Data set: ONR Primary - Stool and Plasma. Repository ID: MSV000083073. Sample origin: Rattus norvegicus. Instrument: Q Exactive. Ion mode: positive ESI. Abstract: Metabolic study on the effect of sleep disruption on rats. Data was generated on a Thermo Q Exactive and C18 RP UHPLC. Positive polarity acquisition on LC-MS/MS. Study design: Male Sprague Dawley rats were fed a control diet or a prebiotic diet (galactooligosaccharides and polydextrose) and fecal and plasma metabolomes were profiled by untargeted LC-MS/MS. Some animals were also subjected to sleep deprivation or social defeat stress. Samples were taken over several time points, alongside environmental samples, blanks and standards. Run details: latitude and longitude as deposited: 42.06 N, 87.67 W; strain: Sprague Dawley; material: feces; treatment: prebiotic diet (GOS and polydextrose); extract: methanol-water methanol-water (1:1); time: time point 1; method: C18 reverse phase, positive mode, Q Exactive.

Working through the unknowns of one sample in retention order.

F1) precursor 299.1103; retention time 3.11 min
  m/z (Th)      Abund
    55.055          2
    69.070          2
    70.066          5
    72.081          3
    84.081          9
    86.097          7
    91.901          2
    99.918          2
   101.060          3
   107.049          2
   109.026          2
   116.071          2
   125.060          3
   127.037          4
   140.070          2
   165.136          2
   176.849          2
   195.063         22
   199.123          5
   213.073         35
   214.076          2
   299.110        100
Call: Fragments with one fitting formula: 107.049 C7H7O+, 101.060 C5H9O2+, 86.097 C5H12N+, 84.081 C5H10N+, 72.081 C4H10N+, 70.066 C4H8N+, 69.070 C5H9+, 55.055 C4H7+.

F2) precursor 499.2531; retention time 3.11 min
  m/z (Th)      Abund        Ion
    56.050          6   C3H6N+
    70.066         57   C4H8N+
    72.081         44  C4H10N+
    84.045         12  C4H6NO+
    84.081         30  C5H10N+
    86.097        100  C5H12N+
    87.101          7
   101.072          9 C4H9N2O+
   102.055          8 C4H8NO2+
   110.072         11  C5H8N3+
   116.071         14 C5H10NO2+
   120.081         33  C8H10N+
   129.102         10 C6H13N2O+
   136.076         14 C8H10NO+
   140.068          6 C5H11NNaO2+
   155.081          7 C7H11N2O2+
   177.054         21
   183.149          6 C10H19N2O+
   188.068         14 C9H11NNaO2+
   211.105         13 C8H16N2NaO3+
   234.112          6 C13H16NO3+
   286.175          6 C11H25N3NaO4+
   322.214          8
   358.173         22 C17H25N3NaO4+
   402.200         17 C19H29N3NaO5+ loss of C5H7NO
   455.226         34 C22H32N4NaO5+ loss of C2H4O
   456.229          7
   499.253         98 precursor
Call: C24H36N4NaO6+; most likely C24H36N4O6 as [M+Na]+. No structure assigned. This scan alone may not settle the call.
Possible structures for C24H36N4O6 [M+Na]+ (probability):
CCC(C)C(NC(=O)C(N)C(C)O)C(=O)NC(Cc1ccccc1)C(=O)N1CCCC1C(=O)O (in silico) (7%)
CC(C)CC(NC(=O)C(N)C(C)O)C(=O)NC(Cc1ccccc1)C(=O)N1CCCC1C(=O)O (in silico) (4%)
something else (89%)

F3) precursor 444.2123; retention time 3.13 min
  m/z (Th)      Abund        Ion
    56.050          5   C3H6N+
    70.066         31   C4H8N+
    72.081         43  C4H10N+
    84.045          6  C4H6NO+
    84.081         19  C5H10N+
    86.097        100  C5H12N+
   101.072          6 C4H9N2O+
   104.053          7
   116.071          7 C5H10NO2+
   120.081         14  C8H10N+
   126.055         12 C6H8NO2+
   129.102          6 C6H13N2O+
   136.075          6 C8H10NO+
   144.102         11 C7H14NO2+
   166.050         14 C8H8NO3+
   185.165          9 C10H21N2O+
   187.144          6 C9H19N2O2+
   199.180         19 C11H23N2O+
   201.123          6 C9H17N2O3+
   217.156         19 C10H21N2O3+
   227.176         24 C12H23N2O2+
   229.155          6 C11H21N2O3+
   243.170          8 C12H23N2O3+
   251.139         35 C13H19N2O3+
   297.144         11 C14H21N2O5+
   299.139          6 C17H19N2O3+
   319.166          5 C17H23N2O4+
   444.212         36 precursor
Call: C23H30N3O6+; most likely C23H29N3O6 as [M+H]+. No structure assigned. This scan alone may not settle the call.

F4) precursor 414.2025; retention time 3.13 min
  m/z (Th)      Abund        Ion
    70.066         56   C4H8N+
    72.081         38  C4H10N+
    74.061          8  C3H8NO+
    84.045          7  C4H6NO+
    84.081         41  C5H10N+
    86.097        100  C5H12N+
   102.056          8 C4H8NO2+
   110.071          7  C5H8N3+
   115.087          7 C5H11N2O+
   116.071         16 C5H10NO2+
   120.081         40  C8H10N+
   125.060          7  C7H9O2+
   129.102         13 C6H13N2O+
   130.087         11 C6H12NO2+
   136.040          8 C7H6NO2+
   136.076          8 C8H10NO+
   143.118         10 C7H15N2O+
   157.134          8 C8H17N2O+
   171.113         13 C8H15N2O2+
   176.107         17 C11H14NO+
   185.128         11 C9H17N2O2+
   221.128         51 C12H17N2O2+
   267.148         24 C17H19N2O+
   312.170         24 C18H22N3O2+
   370.176         23 C20H24N3O4+ loss of C2H4O
   394.231          6
   408.261          6
   414.202         25 precursor
Call: Tentatively Phe-Thr-Phe, CC(O)C(NC(=O)C(N)Cc1ccccc1)C(=O)NC(Cc1ccccc1)C(=O)O or a related isomer (C22H27N3O5, [M+H]+).
Possible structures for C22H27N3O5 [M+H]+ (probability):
Phe-Thr-Phe, CC(O)C(NC(=O)C(N)Cc1ccccc1)C(=O)NC(Cc1ccccc1)C(=O)O (11%)
Thr-Phe-Phe, CC(O)C(N)C(=O)NC(Cc1ccccc1)C(=O)NC(Cc1ccccc1)C(=O)O (3%)
something else (86%)

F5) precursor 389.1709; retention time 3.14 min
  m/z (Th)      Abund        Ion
    70.066         21   C4H8N+
    72.081         11  C4H10N+
    84.081         16  C5H10N+
    86.097         38  C5H12N+
    99.056          4 C4H7N2O+
   110.072          6
   116.071          7 C5H10NO2+
   120.081         17  C8H10N+
   122.097          9  C8H12N+
   125.060          4  C7H9O2+
   150.091         12 C9H12NO+
   157.134         12 C8H17N2O+
   160.077          4 C10H10NO+
   178.086        100 C10H12NO2+
   179.089          6
   185.129          5 C9H17N2O2+
   188.071         19 C11H10NO2+
   196.097         11 C10H14NO3+
   205.097          6 C11H13N2O2+
   206.081         81 C11H12NO3+
   207.084          6
   224.092         58 C11H14NO4+
   225.094          5
   228.101          4 C14H14NO2+
   326.926          4
   371.160         69 C20H23N2O5+ loss of H2O
   372.162         10
   389.167         11 precursor
Call: Tentative composition C20H25N2O6+. This scan alone may not settle the call.

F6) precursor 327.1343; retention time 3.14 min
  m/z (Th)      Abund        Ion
    70.066          4   C4H8N+
    72.081          4  C4H10N+
    84.081         63  C5H10N+
    86.097          8  C5H12N+
   120.081          4
   134.097          8  C9H12N+
   148.039          9 C8H6NO2+
   182.081          9 C9H12NO3+
   198.055         11 C12H8NO2+
   212.071         14 C13H10NO2+
   236.107         24 C16H14NO+ loss of C2H5NO3
   238.086          5 C15H12NO2+ loss of C3H7NO2
   252.102         20 C16H14NO2+ loss of C2H5NO2
   263.118         14 C17H15N2O+ loss of CH2O2 + H2O
   264.102        100 C17H14NO2+ loss of CH5NO2
   265.105         12
   281.128         82 C17H17N2O2+ loss of CH2O2
   282.133          8
   327.130         24
Call: C18H19N2O4+; most likely C18H18N2O4 as [M+H]+. No structure assigned.
Possible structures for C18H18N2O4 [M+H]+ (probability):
NC(CCCCN1C(=O)c2cccc3cccc(c23)C1=O)C(=O)O (in silico) (18%)
something else (82%)

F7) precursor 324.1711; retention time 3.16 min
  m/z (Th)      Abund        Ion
    56.050          2   C3H6N+
    65.095          2
    66.094          2
    70.066          9   C4H8N+
    72.082          2  C4H10N+
    83.050          2   C5H7O+
    84.045          2  C4H6NO+
    84.081         12  C5H10N+
    86.097          6  C5H12N+
    91.897          2
   110.072          3  C5H8N3+
   116.071          3 C5H10NO2+
   120.081          5  C8H10N+
   125.061          2  C7H9O2+
   134.097          2  C9H12N+
   137.107         17 C8H13N2+
   146.059          4
   156.076          3 C6H10N3O2+
   188.071          2 C11H10NO2+
   193.098          3 C10H13N2O2+
   195.113         16 C10H15N2O2+
   202.084         10
   206.119          2 C12H16NO2+
   269.175          3
   278.165          8 C18H20N3+ loss of CH2O2
   292.177          4
   311.322          2
   324.171        100 precursor
Call: C19H22N3O2+; most likely C19H21N3O2 as [M+H]+. No structure assigned. This scan alone may not settle the call.

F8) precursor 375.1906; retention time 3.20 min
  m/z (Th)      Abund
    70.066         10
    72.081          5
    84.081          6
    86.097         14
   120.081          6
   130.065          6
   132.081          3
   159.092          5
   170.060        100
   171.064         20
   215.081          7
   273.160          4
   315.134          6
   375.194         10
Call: Fragments with one fitting formula: 130.065 C9H8N+, 120.081 C8H10N+, 86.097 C5H12N+, 84.081 C5H10N+, 70.066 C4H8N+.

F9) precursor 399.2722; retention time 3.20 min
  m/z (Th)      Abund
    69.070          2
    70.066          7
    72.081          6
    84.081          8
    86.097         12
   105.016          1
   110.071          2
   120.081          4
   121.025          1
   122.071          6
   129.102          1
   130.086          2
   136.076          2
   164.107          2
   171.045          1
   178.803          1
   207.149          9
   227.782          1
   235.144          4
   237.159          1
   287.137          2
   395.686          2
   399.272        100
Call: Fragments with one fitting formula: 129.102 C6H13N2O+, 122.071 C6H8N3+, 120.081 C8H10N+, 110.071 C5H8N3+, 86.097 C5H12N+, 84.081 C5H10N+, 72.081 C4H10N+, 70.066 C4H8N+, 69.070 C5H9+.

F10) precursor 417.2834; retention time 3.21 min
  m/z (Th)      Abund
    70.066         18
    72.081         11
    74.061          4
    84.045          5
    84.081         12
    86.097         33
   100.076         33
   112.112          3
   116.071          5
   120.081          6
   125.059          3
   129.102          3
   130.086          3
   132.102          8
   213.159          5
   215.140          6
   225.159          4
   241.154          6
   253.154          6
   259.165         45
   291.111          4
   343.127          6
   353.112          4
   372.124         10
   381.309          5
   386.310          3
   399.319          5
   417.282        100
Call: Fragments with one fitting formula: 132.102 C6H14NO2+, 120.081 C8H10N+, 116.071 C5H10NO2+, 112.112 C7H14N+, 100.076 C5H10NO+, 86.097 C5H12N+, 84.081 C5H10N+, 84.045 C4H6NO+, 74.061 C3H8NO+, 72.081 C4H10N+, 70.066 C4H8N+.

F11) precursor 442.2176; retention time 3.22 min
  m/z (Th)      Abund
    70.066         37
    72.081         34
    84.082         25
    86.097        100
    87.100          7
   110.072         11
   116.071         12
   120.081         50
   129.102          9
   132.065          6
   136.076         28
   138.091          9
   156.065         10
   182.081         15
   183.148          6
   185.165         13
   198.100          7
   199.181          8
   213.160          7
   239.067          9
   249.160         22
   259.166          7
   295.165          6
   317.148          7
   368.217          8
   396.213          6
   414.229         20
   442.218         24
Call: Formula candidates: C20H32N3O8+ 0.71. If right, neutral C20H31N3O8, [M+H]+. Assuming C20H32N3O8+: peaks explained: 396.213 C19H30N3O6+, 368.217 C18H30N3O5+, 295.165 C15H23N2O4+, 259.166 C12H23N2O4+, 249.160 C14H21N2O2+, 239.067 C10H11N2O5+, 213.160 C11H21N2O2+, 199.181 C11H23N2O+, 185.165 C10H21N2O+, 182.081 C9H12NO3+, 156.065 C7H10NO3+, 138.091 C8H12NO+, 136.076 C8H10NO+, 132.065 C5H10NO3+, 129.102 C6H13N2O+, 120.081 C8H10N+, 116.071 C5H10NO2+, 110.072 C5H8N3+, 86.097 C5H12N+, 84.082 C5H10N+, 72.081 C4H10N+, 70.066 C4H8N+.

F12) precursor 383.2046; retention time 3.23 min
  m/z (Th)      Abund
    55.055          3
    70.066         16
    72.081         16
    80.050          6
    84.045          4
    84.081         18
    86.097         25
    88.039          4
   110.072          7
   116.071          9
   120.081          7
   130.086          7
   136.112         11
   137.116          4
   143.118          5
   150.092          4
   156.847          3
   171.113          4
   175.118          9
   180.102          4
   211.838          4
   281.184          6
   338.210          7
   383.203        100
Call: Fragments with one fitting formula: 136.112 C9H14N+, 120.081 C8H10N+, 116.071 C5H10NO2+, 88.039 C3H6NO2+, 86.097 C5H12N+, 84.081 C5H10N+, 84.045 C4H6NO+, 80.050 C5H6N+, 72.081 C4H10N+, 70.066 C4H8N+, 55.055 C4H7+.

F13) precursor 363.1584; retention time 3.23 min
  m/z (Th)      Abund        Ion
    70.066         22   C4H8N+
    72.082         12  C4H10N+
    84.045          9  C4H6NO+
    84.081         30  C5H10N+
    86.097         32  C5H12N+
    95.086         12   C7H11+
   100.022         19  C4H6NS+
   112.040         10 C5H6NO2+
   114.055          9 C5H8NO2+
   116.071         15 C5H10NO2+
   120.081         34  C8H10N+
   126.037         10  C6H8NS+
   130.050         16 C5H8NO3+
   155.089          9  C9H15S+
   172.116         11 C9H18NS+
   173.100         12 C9H17OS+
   182.100         26 C10H16NS+
   198.132         12 C11H20NS+
   203.048         41 C7H11N2O3S+
   224.110         13 C12H18NOS+
   242.121         83 C12H20NO2S+
   258.116         21 C12H20NO3S+
   260.131         81 C12H22NO3S+
   285.127         17 C13H21N2O3S+ loss of C2H6O3
   301.158         17 C14H25N2O3S+ loss of CH2O3
   327.138         10 C15H23N2O4S+ loss of 2 H2O
   345.148         24 C15H25N2O5S+ loss of H2O
   363.158        100 precursor
Call: C15H27N2O6S+; most likely C15H26N2O6S as [M+H]+. No structure assigned.

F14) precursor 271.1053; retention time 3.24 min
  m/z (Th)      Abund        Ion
    68.050         13   C4H6N+
    70.066         14   C4H8N+
    72.082          5  C4H10N+
    84.081         15  C5H10N+
    86.097         24  C5H12N+
    96.081          7  C6H10N+
   100.077          5 C5H10NO+
   110.072          8
   112.076         73 C6H10NO+
   114.091         12 C6H12NO+
   132.102          6
   140.071         12 C7H10NO2+
   153.140          6
   225.160          7
   249.043          7
   254.211          9
   271.105        100 precursor
Call: C13H16N2NaO3+; most likely C13H16N2O3 as [M+Na]+. No structure assigned. This ion alone may not settle the call.

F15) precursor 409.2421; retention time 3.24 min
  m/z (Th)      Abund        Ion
    70.066         38   C4H8N+
    72.081         14  C4H10N+
    84.081         29  C5H10N+
    86.097         45  C5H12N+
    91.899          9
   102.851          6
   104.053         12
   116.071         16 C5H10NO2+
   120.081         32  C8H10N+
   128.053          6
   140.824          5
   172.116          7
   185.804          6
   188.071         11 C11H10NO2+
   206.117          6 C10H14N4O+•
   217.136         27
   245.132          9
   267.133         10 C11H20N2NaO4+
   339.751          6
   409.245        100 precursor
Call: C18H34N4NaO5+; most likely C18H34N4O5 as [M+Na]+. No structure assigned. This ion alone may not settle the call.

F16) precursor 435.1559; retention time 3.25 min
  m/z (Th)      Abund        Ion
    70.066         15   C4H8N+
    72.081         13  C4H10N+
    74.061          2  C3H8NO+
    84.081          8  C5H10N+
    85.867          1
    86.097         21  C5H12N+
   100.076          2 C5H10NO+
   116.071          3 C5H10NO2+
   120.081         11  C8H10N+
   129.102          3 C6H13N2O+
   130.086          3 C6H12NO2+
   136.076          2 C8H10NO+
   138.909          1
   143.118          4 C7H15N2O+
   146.081          5 C6H12NO3+
   147.113          2 C6H15N2O2+
   166.124          2
   171.113          2 C8H15N2O2+
   172.039          2 C10H6NO2+
   226.033          2
   259.165          2 C12H23N2O4+
   296.997          2
   305.092         11 C13H18N2NaO3S+
   333.086          3
   361.082          3 C15H18N2NaO5S+ loss of C4H10O
   394.009          2
   417.143          4
   435.156        100 precursor
Call: C19H28N2NaO6S+; most likely C19H28N2O6S as [M+Na]+. No structure assigned. This scan alone may not settle the call.
Possible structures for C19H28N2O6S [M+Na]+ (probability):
CC(C)(CO)C(O)C(=O)NCCC(=O)NCCSC(=O)C(O)c1ccccc1 (in silico) (13%)
CC(C)(CO)C(O)C(=O)NCCC(=O)NCCSC(=O)Cc1ccc(O)cc1 (in silico) (4%)
something else (83%)

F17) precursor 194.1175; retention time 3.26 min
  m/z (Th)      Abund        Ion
    55.055          2
    58.066         17   C3H8N+
    80.050          4   C5H6N+
    84.081          3  C5H10N+
   107.050          2
   116.968          2
   135.044         57 C8H7O2+ loss of C3H9N
   136.047          2
   153.055          4
   173.148          9
   194.118        100 precursor
Call: Tentatively (4-carboxyphenyl)methyl-trimethylazanium, C[N+](C)(C)Cc1ccc(C(=O)O)cc1 (C11H16NO2, [M]+).
Possible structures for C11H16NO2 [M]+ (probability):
(4-carboxyphenyl)methyl-trimethylazanium, C[N+](C)(C)Cc1ccc(C(=O)O)cc1 (55%)
(3-carboxyphenyl)methyl-trimethylazanium, C[N+](C)(C)Cc1cccc(C(=O)O)c1 (6%)
something else (39%)

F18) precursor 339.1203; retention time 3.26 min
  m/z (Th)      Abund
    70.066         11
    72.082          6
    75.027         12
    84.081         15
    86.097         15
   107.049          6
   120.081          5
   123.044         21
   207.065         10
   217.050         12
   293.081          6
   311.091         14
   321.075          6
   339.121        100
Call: Neutral losses: C2H4 to 311.091. Fragments with one fitting formula: 120.081 C8H10N+, 86.097 C5H12N+, 84.081 C5H10N+, 72.082 C4H10N+, 70.066 C4H8N+.

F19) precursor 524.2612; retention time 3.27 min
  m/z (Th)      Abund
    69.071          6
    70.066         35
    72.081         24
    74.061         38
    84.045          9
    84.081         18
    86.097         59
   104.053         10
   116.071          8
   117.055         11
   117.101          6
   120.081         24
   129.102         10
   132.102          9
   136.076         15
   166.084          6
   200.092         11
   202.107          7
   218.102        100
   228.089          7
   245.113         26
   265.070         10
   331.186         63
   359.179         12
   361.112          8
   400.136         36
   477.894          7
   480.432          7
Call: Fragments with one fitting formula: 120.081 C8H10N+, 117.055 C5H9O3+, 116.071 C5H10NO2+, 86.097 C5H12N+, 84.081 C5H10N+, 84.045 C4H6NO+, 74.061 C3H8NO+, 72.081 C4H10N+, 70.066 C4H8N+.
